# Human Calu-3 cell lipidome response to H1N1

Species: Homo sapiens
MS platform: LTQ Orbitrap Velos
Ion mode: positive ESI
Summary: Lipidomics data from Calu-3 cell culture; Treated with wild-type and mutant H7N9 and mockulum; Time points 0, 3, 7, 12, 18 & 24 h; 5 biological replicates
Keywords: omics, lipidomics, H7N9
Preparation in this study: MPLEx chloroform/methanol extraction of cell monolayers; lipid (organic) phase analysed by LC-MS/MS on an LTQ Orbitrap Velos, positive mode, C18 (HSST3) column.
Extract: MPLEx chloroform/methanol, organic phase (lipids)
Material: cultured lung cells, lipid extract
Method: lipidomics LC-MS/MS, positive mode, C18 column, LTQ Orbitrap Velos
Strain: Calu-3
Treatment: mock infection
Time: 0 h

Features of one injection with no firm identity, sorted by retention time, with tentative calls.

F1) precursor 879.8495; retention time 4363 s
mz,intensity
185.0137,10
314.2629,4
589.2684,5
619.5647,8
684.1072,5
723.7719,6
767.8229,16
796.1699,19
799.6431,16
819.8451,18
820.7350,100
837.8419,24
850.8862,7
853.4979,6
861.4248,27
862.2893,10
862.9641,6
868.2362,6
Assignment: Best ion formula, uncertain: C55H111N2O5+. Another ion of the same compound would help confirm this.

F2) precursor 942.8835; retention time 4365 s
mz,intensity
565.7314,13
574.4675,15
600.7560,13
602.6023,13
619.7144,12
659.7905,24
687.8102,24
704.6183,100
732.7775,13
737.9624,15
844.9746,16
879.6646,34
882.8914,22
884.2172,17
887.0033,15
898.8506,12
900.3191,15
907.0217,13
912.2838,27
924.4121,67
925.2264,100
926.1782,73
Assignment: Best ion formula, uncertain: C61H116NO5+. This scan alone may not settle the call.

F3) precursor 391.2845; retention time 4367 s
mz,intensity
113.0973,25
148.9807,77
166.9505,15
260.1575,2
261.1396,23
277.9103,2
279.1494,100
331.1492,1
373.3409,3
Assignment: Ion formula C24H39O4+; adduct and structure open. This scan alone may not settle the call. Some main peaks are unassigned, so the spectrum may be mixed.

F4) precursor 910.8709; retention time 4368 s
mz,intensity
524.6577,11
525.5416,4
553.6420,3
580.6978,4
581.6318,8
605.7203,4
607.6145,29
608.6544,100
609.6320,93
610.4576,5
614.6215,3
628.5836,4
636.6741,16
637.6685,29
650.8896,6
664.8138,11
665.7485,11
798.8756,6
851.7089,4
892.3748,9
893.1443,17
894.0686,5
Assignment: Best ion formula, uncertain: C57H114NO6+. The selected precursor is its M+2 isotope peak.

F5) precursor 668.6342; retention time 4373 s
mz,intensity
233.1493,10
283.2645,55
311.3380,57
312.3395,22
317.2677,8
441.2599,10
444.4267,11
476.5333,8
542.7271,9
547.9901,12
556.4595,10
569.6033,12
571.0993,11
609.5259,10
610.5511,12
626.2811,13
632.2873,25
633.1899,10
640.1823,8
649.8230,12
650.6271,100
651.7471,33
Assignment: Best ion formula, uncertain: C45H82NO2+. This scan alone may not settle the call.

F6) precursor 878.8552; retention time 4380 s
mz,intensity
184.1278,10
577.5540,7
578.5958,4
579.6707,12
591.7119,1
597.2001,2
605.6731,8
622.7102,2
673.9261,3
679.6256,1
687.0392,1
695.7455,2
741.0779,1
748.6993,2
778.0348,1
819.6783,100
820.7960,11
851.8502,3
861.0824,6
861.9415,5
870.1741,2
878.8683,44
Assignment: Best ion formula, uncertain: C56H112NO5+. This scan alone may not settle the call. Some main peaks are unassigned, so the spectrum may be mixed.

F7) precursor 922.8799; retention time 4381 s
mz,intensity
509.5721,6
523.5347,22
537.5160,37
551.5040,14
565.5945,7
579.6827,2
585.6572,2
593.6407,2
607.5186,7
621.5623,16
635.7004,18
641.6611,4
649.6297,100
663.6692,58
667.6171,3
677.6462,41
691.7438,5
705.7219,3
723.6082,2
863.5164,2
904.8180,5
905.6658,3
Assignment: Best ion formula, uncertain: C58H116NO6+.

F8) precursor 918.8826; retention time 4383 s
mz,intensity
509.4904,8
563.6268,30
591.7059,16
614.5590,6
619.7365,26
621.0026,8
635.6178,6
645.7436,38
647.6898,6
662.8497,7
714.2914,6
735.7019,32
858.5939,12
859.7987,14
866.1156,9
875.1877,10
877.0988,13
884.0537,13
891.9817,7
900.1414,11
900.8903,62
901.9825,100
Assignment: Best ion formula, uncertain: C59H116NO5+. This scan alone may not settle the call.

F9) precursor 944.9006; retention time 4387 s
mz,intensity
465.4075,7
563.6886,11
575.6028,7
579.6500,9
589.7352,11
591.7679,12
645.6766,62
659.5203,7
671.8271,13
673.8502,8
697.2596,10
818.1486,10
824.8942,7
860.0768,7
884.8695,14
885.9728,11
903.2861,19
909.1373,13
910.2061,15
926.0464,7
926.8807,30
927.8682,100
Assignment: C61H118NO5+; most likely C61H117NO5 as [M+H]+. No structure assigned.

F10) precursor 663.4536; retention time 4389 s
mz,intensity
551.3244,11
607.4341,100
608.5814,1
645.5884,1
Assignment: Ion formula C42H64O4P+; adduct and structure open. This scan alone may not settle the call. Some main peaks are unassigned, so the spectrum may be mixed.

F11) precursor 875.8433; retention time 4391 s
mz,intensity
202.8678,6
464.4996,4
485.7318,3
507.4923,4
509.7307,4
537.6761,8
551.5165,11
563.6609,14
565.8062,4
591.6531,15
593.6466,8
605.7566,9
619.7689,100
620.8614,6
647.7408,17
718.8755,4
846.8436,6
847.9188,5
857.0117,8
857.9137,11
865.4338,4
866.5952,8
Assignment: Best ion formula, uncertain: C57H111O5+. This scan alone may not settle the call.

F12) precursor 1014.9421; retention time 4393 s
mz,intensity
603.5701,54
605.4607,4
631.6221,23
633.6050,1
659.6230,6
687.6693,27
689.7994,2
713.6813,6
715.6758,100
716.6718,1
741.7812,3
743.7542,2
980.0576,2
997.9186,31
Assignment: Best ion formula, uncertain: C65H124NO6+.

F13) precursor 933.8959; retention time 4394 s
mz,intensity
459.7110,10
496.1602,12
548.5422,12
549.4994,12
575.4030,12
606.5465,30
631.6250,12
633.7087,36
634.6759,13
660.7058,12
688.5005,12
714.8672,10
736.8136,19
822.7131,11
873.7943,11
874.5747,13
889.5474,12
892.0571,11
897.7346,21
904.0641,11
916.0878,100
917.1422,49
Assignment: Best ion formula, uncertain: C59H117N2O5+. Another ion of the same compound would help confirm this.

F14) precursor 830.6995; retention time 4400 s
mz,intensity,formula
183.9925,100,C7H5O4P+•
184.8896,1,
770.7078,1,
812.5735,3,
813.9791,1,
Assignment: Best ion formula, uncertain: C48H97NO7P+. (p = 0.66)

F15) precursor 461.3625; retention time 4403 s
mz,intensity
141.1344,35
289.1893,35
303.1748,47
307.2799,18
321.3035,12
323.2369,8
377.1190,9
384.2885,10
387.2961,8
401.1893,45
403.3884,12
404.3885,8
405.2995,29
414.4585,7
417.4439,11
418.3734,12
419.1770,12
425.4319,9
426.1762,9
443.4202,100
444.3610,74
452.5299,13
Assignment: Best ion formula, uncertain: C29H49O4+. This scan alone may not settle the call.

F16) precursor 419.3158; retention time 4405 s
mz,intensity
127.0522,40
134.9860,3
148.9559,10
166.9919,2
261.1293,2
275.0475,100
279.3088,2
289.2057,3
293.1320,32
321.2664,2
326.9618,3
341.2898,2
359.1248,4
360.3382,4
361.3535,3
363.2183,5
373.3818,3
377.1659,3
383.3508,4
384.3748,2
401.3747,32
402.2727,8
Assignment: Ion formula C26H43O4+; adduct and structure open. This scan alone may not settle the call. Some main peaks are unassigned, so the spectrum may be mixed.

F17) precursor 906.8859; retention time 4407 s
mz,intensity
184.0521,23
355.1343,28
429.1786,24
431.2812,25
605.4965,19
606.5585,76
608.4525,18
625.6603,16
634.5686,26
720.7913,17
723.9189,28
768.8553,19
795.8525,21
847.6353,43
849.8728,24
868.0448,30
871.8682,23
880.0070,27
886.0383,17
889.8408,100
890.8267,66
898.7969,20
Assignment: Best ion formula, uncertain: C58H116NO5+. This scan alone may not settle the call.

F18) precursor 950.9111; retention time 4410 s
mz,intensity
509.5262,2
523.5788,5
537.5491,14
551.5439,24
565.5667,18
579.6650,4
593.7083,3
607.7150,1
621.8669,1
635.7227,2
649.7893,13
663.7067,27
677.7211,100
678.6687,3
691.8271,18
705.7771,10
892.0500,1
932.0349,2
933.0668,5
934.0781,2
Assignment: Best ion formula, uncertain: C60H120NO6+.

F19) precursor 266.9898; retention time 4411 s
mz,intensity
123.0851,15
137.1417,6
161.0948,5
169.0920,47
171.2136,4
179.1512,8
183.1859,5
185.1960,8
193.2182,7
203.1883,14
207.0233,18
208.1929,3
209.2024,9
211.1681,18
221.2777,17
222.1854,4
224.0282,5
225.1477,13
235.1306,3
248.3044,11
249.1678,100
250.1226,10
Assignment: Likely inorganic or metal-containing ion. This scan alone may not settle the call. (p = 0.78)

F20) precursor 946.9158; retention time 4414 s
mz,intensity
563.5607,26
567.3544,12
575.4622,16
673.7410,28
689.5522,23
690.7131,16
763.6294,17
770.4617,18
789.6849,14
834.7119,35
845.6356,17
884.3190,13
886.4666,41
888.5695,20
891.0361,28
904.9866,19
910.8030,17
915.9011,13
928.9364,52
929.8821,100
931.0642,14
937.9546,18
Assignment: Best ion formula, uncertain: C61H120NO5+.

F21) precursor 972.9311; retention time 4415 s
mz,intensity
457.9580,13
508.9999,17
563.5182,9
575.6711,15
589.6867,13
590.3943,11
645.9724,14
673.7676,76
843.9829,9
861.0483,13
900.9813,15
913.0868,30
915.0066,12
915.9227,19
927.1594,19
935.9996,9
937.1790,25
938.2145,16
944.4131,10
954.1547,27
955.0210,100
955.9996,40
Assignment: Best ion formula, uncertain: C63H122NO5+. This scan alone may not settle the call.

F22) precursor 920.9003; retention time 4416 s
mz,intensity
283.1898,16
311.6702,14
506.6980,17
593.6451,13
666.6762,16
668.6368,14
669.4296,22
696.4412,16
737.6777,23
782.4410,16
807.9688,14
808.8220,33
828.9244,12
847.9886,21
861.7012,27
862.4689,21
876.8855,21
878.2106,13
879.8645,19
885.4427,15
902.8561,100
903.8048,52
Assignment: Best ion formula, uncertain: C59H118NO5+.
